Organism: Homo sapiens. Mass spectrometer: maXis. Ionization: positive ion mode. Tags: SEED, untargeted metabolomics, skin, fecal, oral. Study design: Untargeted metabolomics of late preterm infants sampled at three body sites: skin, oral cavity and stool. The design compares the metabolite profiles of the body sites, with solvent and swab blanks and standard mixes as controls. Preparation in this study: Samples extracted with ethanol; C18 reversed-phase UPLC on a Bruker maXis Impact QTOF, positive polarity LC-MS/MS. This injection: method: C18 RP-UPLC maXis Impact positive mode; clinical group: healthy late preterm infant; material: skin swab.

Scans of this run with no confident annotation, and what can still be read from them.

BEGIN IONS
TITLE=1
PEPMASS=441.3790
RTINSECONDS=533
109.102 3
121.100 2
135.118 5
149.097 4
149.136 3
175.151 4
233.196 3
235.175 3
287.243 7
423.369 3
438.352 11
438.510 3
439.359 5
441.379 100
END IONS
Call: Neutral losses: H2O to 423.369. Small ions: 135.118 C10H15+, 109.102 C8H13+. Formula: undetermined. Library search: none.

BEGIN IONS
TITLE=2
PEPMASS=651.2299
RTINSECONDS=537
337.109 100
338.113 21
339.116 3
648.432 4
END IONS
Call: Tentative formulas, best first: C31H39O15+ 0.35. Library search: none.

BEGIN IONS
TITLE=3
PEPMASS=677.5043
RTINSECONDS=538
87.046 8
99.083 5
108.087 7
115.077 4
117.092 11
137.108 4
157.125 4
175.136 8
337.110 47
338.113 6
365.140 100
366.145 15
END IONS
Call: Ion formula probably C37H70N2NaO7+. A better scan would help confirm this.

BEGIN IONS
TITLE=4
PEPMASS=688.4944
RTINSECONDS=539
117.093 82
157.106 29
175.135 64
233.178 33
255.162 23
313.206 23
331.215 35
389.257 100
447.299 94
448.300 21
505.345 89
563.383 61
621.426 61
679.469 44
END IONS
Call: Ion formula probably C37H70NO10+. Another ion of the same compound would help confirm this. (p = 0.59).
Fragment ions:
  117.093 = C6H13O2+
  175.135 = C9H19O3+
  255.162 = C14H23O4+
  389.257 = C20H37O7+
  447.299 = C23H43O8+
  563.383 = C29H55O10+

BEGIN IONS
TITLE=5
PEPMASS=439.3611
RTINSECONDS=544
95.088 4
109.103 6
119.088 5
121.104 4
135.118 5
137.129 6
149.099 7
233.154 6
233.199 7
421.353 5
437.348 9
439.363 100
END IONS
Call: Ion formula C30H47O2+; adduct and structure open. A better scan would help confirm this.

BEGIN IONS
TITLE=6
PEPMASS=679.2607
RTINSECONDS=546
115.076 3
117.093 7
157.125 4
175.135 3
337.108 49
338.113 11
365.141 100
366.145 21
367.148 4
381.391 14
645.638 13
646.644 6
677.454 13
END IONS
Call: Small ions: 117.093 C6H13O2+. Tentative formulas, best first: C33H43O15+ 0.34. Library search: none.

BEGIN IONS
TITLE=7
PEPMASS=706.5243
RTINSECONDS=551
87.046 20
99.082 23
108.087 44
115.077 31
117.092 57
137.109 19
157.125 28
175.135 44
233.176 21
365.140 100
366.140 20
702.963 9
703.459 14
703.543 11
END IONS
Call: Ion formula probably C41H73NO6P+. Another ion of the same compound would help confirm this.

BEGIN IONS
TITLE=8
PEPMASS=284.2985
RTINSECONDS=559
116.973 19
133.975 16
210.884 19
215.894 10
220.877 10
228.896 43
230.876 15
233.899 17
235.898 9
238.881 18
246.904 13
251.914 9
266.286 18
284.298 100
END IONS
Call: Ion formula probably C18H38NO+. Some main peaks are unassigned, so the spectrum may be mixed.

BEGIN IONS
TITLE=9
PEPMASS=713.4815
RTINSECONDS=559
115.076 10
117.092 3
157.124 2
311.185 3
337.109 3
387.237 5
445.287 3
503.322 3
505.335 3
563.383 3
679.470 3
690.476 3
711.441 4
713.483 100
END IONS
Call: Small ions: 157.124 C9H17O2+. Formula: undetermined. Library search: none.

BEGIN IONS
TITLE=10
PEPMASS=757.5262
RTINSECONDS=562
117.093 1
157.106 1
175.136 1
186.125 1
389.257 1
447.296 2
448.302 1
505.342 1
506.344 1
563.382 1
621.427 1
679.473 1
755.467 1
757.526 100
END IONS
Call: Ion formula probably C42H75N2NaO6P+. Another ion of the same compound would help confirm this. (p = 0.86).
Fragment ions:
  117.093 = C6H13O2+
  186.125 = C11H17NNa+
  757.526 = C42H75N2NaO6P+ (precursor)

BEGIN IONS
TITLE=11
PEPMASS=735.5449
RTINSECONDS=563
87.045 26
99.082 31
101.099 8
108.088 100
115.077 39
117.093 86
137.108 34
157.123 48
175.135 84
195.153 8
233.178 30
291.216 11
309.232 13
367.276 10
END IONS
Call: Ion formula probably C42H76N2O6P+. A better scan would help confirm this. (p = 0.80).
Fragment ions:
  87.045 = C4H7O2+
  99.082 = C6H11O+
  115.077 = C6H11O2+
  117.093 = C6H13O2+
  157.123 = C9H17O2+

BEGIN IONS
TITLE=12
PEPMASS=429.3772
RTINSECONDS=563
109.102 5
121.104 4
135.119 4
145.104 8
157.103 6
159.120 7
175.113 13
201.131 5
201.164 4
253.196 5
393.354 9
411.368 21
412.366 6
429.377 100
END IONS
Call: Ion formula C29H49O2+; adduct and structure open. A better scan would help confirm this.

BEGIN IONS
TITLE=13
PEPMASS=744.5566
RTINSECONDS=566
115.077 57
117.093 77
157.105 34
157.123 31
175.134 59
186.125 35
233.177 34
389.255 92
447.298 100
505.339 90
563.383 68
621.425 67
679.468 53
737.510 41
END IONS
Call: Ion formula probably C41H79NO8P+. A better scan would help confirm this.

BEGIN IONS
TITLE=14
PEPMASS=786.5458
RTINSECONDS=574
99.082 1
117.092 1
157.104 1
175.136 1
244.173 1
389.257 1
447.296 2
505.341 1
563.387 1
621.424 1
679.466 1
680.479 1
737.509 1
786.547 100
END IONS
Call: Ion formula probably C44H78NNaO7P+. Another ion of the same compound would help confirm this. (p = 0.75).
Fragment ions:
  99.082 = C6H11O+
  117.092 = C6H13O2+
  244.173 = C16H22NO+
  786.547 = C44H78NNaO7P+ (precursor)

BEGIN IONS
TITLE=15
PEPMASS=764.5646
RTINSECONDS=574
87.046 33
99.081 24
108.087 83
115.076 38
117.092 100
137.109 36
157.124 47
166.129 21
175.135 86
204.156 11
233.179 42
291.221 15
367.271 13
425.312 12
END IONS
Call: Tentatively the lipid PC O-36:6 (C44H78NO7P, [M+H]+). A better scan would help confirm this. (p = 0.61).
Fragment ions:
  87.046 = C4H7O2+
  99.081 = C6H11O+
  115.076 = C6H11O2+
  117.092 = C6H13O2+
  157.124 = C9H17O2+
  175.135 = C9H19O3+
